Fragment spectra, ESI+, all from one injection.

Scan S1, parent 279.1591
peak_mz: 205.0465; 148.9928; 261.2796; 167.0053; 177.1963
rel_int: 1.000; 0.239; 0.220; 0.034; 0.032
Composition C16H23O4+; not identified further. This scan alone may not settle the call. Some main peaks are unassigned, so the spectrum may be mixed. Elutes at 26.8 min.

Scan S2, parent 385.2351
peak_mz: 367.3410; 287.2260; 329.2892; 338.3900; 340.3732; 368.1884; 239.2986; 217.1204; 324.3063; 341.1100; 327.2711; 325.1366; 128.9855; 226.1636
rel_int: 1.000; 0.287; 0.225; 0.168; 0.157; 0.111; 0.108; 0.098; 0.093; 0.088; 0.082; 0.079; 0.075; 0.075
Ion formula probably C22H34NaO4+. This scan alone may not settle the call. Elutes at 26.6 min.

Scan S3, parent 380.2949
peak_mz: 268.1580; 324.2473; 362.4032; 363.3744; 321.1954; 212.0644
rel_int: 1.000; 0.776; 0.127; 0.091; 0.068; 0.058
Composition C26H38NO+; not identified further. This scan alone may not settle the call. Elutes at 26.8 min.

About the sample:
Organism or sample type: Homo sapiens
Instrument: LTQ Orbitrap Velos
Study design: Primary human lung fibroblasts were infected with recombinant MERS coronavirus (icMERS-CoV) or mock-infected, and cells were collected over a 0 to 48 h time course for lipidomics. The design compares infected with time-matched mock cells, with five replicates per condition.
Run details: time: 12 h; treatment: mock infection (no virus); material: primary lung fibroblasts; method: lipidomics LC-MS/MS, positive mode, HSS T3, LTQ Orbitrap Velos
Data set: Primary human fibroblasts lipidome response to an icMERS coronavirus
